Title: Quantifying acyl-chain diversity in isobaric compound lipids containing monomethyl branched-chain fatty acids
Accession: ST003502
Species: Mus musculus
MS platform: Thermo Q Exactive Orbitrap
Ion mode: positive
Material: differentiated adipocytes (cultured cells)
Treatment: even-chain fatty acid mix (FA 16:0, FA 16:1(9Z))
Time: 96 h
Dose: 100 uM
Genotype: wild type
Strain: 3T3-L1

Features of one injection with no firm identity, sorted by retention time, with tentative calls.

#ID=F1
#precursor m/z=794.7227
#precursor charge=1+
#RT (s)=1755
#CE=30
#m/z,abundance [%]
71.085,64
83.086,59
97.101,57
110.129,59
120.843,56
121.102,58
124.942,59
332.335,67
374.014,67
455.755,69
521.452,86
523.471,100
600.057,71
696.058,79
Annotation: Best ion formula, uncertain: C49H96NO6+.

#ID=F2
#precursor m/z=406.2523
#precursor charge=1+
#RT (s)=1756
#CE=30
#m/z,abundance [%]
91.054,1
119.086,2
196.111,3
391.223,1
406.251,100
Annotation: Likely diAMS, CC(C)(c1ccccc1)c1ccc(Nc2ccc(C(C)(C)c3ccccc3)cc2)cc1 (C30H31N, [M+H]+). Confidence 0.85.
Peaks:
  91.054 C7H7+
  119.086 C9H11+ (piece *C(C)(C)c1ccccc1)
  196.111 C14H14N+
  406.251 C30H32N+ (precursor)
Ranked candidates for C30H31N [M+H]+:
  diAMS, CC(C)(c1ccccc1)c1ccc(Nc2ccc(C(C)(C)c3ccccc3)cc2)cc1 85%
  not listed 15%

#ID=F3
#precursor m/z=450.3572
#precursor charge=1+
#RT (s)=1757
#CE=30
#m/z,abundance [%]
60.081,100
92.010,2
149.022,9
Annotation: The ion is C27H48NO4+. This scan alone may not settle the call. Confidence 0.92.
Peaks:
  60.081 C3H10N+
  149.022 C8H5O3+

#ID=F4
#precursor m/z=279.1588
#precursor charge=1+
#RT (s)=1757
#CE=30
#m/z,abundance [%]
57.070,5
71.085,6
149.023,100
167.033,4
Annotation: Tentatively MEHP, CCCCC(CC)COC(=O)c1ccccc1C(=O)O (C16H22O4, [M+H]+). Likely class: Benzene and substituted derivatives. Confidence 0.66.
Peaks:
  57.070 C4H9+
  71.085 C5H11+
  149.023 C8H5O3+
Ranked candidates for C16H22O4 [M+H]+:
  MEHP, CCCCC(CC)COC(=O)c1ccccc1C(=O)O 66%
  Octyl hydrogen phthalate, CCCCCCCCOC(=O)c1ccccc1C(=O)O 4%
  not listed 30%

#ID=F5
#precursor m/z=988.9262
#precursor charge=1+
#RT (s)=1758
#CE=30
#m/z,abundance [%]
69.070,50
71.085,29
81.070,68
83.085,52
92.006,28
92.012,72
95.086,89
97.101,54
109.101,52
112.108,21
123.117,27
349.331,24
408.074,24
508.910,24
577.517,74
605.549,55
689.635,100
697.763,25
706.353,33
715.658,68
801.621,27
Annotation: The ion is C63H122NO6+. Likely class: Glycerolipids. Confidence 1.00.
Peaks:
  69.070 C5H9+
  71.085 C5H11+
  81.070 C6H9+
  83.085 C6H11+
  95.086 C7H11+
  97.101 C7H13+
  109.101 C8H13+
  123.117 C9H15+
  577.517 C37H69O4+
  605.549 C39H73O4+
  715.658 C47H87O4+

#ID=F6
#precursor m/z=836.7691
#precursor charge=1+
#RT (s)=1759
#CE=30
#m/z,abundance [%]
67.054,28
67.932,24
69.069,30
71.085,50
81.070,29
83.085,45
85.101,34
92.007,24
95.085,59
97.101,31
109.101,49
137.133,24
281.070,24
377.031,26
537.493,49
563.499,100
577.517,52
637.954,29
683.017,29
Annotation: The ion is C52H102NO6+. Likely class: Glycerolipids. Confidence 1.00.
Peaks:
  67.054 C5H7+
  69.069 C5H9+
  71.085 C5H11+
  81.070 C6H9+
  83.085 C6H11+
  85.101 C6H13+
  95.085 C7H11+
  97.101 C7H13+
  109.101 C8H13+
  137.133 C10H17+
  577.517 C37H69O4+

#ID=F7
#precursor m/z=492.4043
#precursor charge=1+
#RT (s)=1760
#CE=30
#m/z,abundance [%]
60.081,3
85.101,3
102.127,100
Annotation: Best ion formula, uncertain: C30H54NO4+. Confidence 0.81.

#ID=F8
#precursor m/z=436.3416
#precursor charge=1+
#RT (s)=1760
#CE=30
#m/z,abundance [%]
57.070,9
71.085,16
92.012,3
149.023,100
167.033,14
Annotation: Likely formula C26H42O4 ([M+NH4]+, ion C26H46NO4+). Likely class: Benzene and substituted derivatives. Confidence 0.93.
Peaks:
  57.070 C4H9+
  71.085 C5H11+
  149.023 C8H5O3+
  167.033 C8H7O4+
Ranked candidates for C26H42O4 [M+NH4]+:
  Dinonyl phthalate, CCCCCCCCCOC(=O)c1ccccc1C(=O)OCCCCCCCCC 11%
  Octyl decyl phthalate, CCCCCCCCCCOC(=O)c1ccccc1C(=O)OCCCCCCCC 5%
  1-O-heptyl 2-O-undecyl benzene-1,2-dicarboxylate, CCCCCCCCCCCOC(=O)c1ccccc1C(=O)OCCCCCCC 4%
  bis(2-ethylheptyl) benzene-1,2-dicarboxylate, CCCCCC(CC)COC(=O)c1ccccc1C(=O)OCC(CC)CCCCC 3%
  not listed 77%

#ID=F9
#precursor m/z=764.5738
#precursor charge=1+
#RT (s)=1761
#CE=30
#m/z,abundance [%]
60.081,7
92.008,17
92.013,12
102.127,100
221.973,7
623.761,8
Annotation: Low-mass fragments fit 102.127 C6H16N+, 60.081 C3H10N+. Formula: undetermined. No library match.

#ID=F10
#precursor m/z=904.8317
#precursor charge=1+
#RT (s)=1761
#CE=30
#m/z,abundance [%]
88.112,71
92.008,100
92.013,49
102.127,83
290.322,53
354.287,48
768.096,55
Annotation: Best ion formula, uncertain: C57H110NO6+. Some main peaks are unassigned, so the spectrum may be mixed.

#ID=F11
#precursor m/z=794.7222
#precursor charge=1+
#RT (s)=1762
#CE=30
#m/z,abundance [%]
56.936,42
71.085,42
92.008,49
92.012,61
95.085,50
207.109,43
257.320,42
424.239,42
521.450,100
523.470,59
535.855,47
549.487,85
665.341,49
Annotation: The ion is C49H96NO6+.

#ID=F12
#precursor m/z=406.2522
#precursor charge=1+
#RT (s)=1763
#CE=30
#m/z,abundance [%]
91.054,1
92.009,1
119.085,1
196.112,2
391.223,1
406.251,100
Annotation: Tentatively diAMS, CC(C)(c1ccccc1)c1ccc(Nc2ccc(C(C)(C)c3ccccc3)cc2)cc1 (C30H31N, [M+H]+). Confidence 0.68.
Peaks:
  91.054 C7H7+
  119.085 C9H11+
  196.112 C14H14N+
  406.251 C30H32N+ (precursor)
Ranked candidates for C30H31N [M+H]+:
  diAMS, CC(C)(c1ccccc1)c1ccc(Nc2ccc(C(C)(C)c3ccccc3)cc2)cc1 68%
  not listed 32%

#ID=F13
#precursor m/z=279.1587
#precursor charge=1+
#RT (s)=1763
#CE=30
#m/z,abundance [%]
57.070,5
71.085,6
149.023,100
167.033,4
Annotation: Tentatively MEHP, CCCCC(CC)COC(=O)c1ccccc1C(=O)O (C16H22O4, [M+H]+). Likely class: Benzene and substituted derivatives. Confidence 0.67.
Peaks:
  57.070 C4H9+
  71.085 C5H11+
  149.023 C8H5O3+
  167.033 C8H7O4+
Ranked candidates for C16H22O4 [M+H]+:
  MEHP, CCCCC(CC)COC(=O)c1ccccc1C(=O)O 67%
  Octyl hydrogen phthalate, CCCCCCCCOC(=O)c1ccccc1C(=O)O 4%
  not listed 29%

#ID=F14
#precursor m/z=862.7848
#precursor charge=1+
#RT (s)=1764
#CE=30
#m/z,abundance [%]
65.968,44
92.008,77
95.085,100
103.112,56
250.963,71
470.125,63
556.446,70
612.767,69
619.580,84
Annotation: Best ion formula, uncertain: C54H104NO6+. Some main peaks are unassigned, so the spectrum may be mixed.

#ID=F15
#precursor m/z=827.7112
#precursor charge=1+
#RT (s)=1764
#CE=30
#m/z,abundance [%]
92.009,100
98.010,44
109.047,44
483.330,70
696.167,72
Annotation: Best ion formula, uncertain: C51H96NaO6+. Another ion of the same compound would help confirm this. Some main peaks are unassigned, so the spectrum may be mixed.

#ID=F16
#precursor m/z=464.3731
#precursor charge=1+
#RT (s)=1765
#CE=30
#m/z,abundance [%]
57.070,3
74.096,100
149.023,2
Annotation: Best ion formula, uncertain: C28H50NO4+. Confidence 0.78.
Peaks:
  74.096 C4H12N+
